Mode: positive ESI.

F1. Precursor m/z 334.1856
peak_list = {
    91.054: (224, "C7H7+"),
    97.064: (999, "C6H9O+"),
    99.044: (679, "C5H7O2+"),
    101.059: (488, "C5H9O2+"),
    111.080: (262, "C7H11O+"),
    113.060: (475, "C6H9O2+"),
    115.075: (537, "C6H11O2+"),
    124.987: 181,
    131.070: (251, "C6H11O3+"),
    169.086: (325, "C9H13O3+"),
    201.111: (191, "C10H17O4+"),
    207.101: (175, "C12H15O3+"),
    215.128: (814, "C11H19O4+"),
    240.265: 202,
    241.270: 206,
    254.721: 178,
    274.183: 259,
    316.190: 481,
    330.292: 214
}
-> Tentative composition C15H28NO7+. The call may need more than this one scan. Confidence 0.82. Retention 16.2 min.

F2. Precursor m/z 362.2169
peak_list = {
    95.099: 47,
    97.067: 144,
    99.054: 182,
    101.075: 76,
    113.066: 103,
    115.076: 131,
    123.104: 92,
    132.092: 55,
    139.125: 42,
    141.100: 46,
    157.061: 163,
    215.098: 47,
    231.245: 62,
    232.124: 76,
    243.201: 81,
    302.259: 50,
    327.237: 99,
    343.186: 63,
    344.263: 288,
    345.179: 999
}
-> Composition C17H32NO7+; not identified further. This scan alone may not settle the call. Retention 16.3 min.

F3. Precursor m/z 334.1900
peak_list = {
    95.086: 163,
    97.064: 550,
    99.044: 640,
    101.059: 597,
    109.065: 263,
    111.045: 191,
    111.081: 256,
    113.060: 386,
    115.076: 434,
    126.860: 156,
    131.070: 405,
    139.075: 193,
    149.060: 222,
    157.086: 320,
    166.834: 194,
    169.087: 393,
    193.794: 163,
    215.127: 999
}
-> Fragments with one fitting formula: 157.086 C8H13O3+, 131.070 C6H11O3+, 115.076 C6H11O2+, 113.060 C6H9O2+, 111.081 C7H11O+, 111.045 C6H7O2+, 109.065 C7H9O+, 101.059 C5H9O2+, 95.086 C7H11+. Retention 16.4 min.

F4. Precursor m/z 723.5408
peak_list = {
    146.982: (130, "C2H5NaO4P+"),
    540.475: 999,
    664.468: (317, "C36H68NNaO6P+ (C3H9N lost)")
}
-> A weak lead: SM 34:2;O2, C39H77N2O6P, [M+Na]+. Confidence 0.54. Retention 16.6 min.

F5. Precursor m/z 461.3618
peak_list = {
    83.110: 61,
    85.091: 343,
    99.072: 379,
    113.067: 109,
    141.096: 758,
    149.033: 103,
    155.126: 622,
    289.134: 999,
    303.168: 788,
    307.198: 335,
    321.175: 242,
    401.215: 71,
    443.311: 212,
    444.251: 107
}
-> Tentative composition C29H49O4+. This scan alone may not settle the call. Some main peaks are unassigned, so the spectrum may be mixed. Retention 16.7 min.

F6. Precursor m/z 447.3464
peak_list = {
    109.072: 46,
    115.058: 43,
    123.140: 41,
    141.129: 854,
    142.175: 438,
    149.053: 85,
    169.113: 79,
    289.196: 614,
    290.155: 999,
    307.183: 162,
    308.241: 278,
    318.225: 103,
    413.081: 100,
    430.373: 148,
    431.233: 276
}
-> Tentative composition C28H47O4+. This scan alone may not settle the call. Some main peaks are unassigned, so the spectrum may be mixed. Retention 16.7 min.

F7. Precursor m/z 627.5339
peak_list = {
    91.054: (201, "C7H7+"),
    93.070: (117, "C7H9+"),
    95.085: (276, "C7H11+"),
    97.101: (99, "C7H13+"),
    105.070: (162, "C8H9+"),
    107.085: (84, "C8H11+"),
    109.101: (177, "C8H13+"),
    111.117: (50, "C8H15+"),
    117.070: (64, "C9H9+"),
    119.085: (240, "C9H11+"),
    121.101: (87, "C9H13+"),
    123.117: (95, "C9H15+"),
    131.086: (84, "C10H11+"),
    133.101: (181, "C10H13+"),
    145.101: (63, "C11H13+"),
    147.117: (88, "C11H15+"),
    203.179: (203, "C15H23+"),
    267.268: (60, "C18H35O+"),
    269.226: (58, "C20H29+"),
    341.305: (999, "C21H41O3+"),
    395.316: (98, "C24H43O4+"),
    627.535: (362, "C41H71O4+ precursor")
}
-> Tentative composition C41H71O4+. Retention 17.0 min.

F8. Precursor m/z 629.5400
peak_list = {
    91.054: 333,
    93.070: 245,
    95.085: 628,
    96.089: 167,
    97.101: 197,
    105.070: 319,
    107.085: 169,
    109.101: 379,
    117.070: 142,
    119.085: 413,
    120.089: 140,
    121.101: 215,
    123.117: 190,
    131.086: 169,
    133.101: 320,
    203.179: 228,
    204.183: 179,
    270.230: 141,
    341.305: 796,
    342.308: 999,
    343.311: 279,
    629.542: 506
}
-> Tentative composition C41H71O4+. What was isolated is the M+2 isotope of that ion. Confidence 0.62. Retention 17.0 min.

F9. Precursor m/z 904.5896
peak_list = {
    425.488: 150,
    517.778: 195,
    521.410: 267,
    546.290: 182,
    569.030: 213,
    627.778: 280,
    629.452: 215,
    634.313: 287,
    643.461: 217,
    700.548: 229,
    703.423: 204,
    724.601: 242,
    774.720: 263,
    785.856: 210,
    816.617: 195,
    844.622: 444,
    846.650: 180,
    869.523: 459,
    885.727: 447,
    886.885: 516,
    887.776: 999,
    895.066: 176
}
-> Tentative composition C47H87NO13P+. Retention 17.1 min.

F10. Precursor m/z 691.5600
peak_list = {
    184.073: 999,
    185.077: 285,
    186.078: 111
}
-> Likely inorganic or metal-containing ion. This scan alone may not settle the call. Confidence 0.66. Retention 17.2 min.

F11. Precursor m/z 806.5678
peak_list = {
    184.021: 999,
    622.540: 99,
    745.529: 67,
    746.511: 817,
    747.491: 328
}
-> Tentative composition C46H81NO8P+. This scan alone may not settle the call. Retention 17.8 min.

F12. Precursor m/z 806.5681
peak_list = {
    184.097: (999, "C9H14NO3+"),
    622.561: 59,
    745.599: 41,
    746.602: 386,
    747.571: (152, "C45H80O6P+ (CHNO2 lost)")
}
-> Tentative composition C46H81NO8P+. This scan alone may not settle the call. Confidence 0.72. Retention 18.0 min.

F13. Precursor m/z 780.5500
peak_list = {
    146.982: (512, "C2H5NaO4P+"),
    575.502: 310,
    597.484: 999,
    670.561: 41,
    721.479: (502, "C39H71NaO8P+ (C3H9N lost)"),
    780.550: (361, "C42H80NNaO8P+ precursor")
}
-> Likely formula C42H80NO8P ([M+Na]+, ion C42H80NNaO8P+). Class: Glycerophospholipids. Confidence 0.81. Retention 19.0 min.

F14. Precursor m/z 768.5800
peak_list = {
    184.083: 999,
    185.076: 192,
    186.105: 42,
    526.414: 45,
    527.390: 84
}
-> Tentative composition C44H81NO7P+. What was isolated is the M+2 isotope of that ion. Retention 19.7 min.

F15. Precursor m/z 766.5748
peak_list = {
    184.083: 659,
    526.313: 76,
    625.512: 999,
    706.511: 267,
    707.501: (166, "C41H72O7P+ (C3H9N lost)")
}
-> Tentative composition C44H81NO7P+. This scan alone may not settle the call. Confidence 0.70. Retention 19.9 min.

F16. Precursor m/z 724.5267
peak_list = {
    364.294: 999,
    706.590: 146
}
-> Tentative composition C41H75NO7P+. This scan alone may not settle the call. Retention 20.2 min.

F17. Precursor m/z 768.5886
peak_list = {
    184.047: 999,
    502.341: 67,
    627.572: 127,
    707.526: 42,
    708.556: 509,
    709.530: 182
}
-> Tentative composition C44H83NO7P+. This scan alone may not settle the call. Some main peaks are unassigned, so the spectrum may be mixed. Retention 20.3 min.

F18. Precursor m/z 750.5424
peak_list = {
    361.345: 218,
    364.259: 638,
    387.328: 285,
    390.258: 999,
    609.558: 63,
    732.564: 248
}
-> Tentative composition C43H77NO7P+. This scan alone may not settle the call. Retention 20.3 min.

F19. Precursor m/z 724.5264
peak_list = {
    361.298: (275, "C23H39NO2+•"),
    364.228: (999, "C24H30NO2+"),
    600.506: 43,
    706.553: 149
}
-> Likely formula C41H74NO7P ([M+H]+, ion C41H75NO7P+). Class: Glycerophospholipids. This scan alone may not settle the call. Confidence 0.84. Retention 20.3 min.

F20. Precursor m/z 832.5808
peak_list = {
    146.982: (358, "C2H5NaO4P+"),
    341.306: 70,
    489.237: (41, "C25H39NaO6P+"),
    627.536: (152, "C41H71O4+"),
    649.516: 999,
    773.508: (164, "C43H75NaO8P+ (C3H9N lost)")
}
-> A weak lead: PC 38:4, C46H84NO8P, [M+Na]+. Confidence 0.50. Retention 20.7 min.

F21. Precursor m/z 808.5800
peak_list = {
    146.982: (527, "C2H5NaO4P+"),
    603.534: 230,
    625.515: 999,
    749.508: (581, "C41H75NaO8P+ (C3H9N lost)"),
    808.582: (377, "C44H84NNaO8P+ precursor")
}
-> Tentative composition C44H84NNaO8P+. Class: Glycerophospholipids. Confidence 0.64. Retention 20.9 min.

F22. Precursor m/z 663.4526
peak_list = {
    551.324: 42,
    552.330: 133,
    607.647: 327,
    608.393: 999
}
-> Composition C42H64O4P+; not identified further. This scan alone may not settle the call. Some main peaks are unassigned, so the spectrum may be mixed. Retention 21.2 min.

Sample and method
Organism or sample type: Homo sapiens
Instrument: LTQ Velos ETD
Material: blood plasma
Clinical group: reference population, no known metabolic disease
Method: LC-MS/MS lipidomics positive mode
Dataset: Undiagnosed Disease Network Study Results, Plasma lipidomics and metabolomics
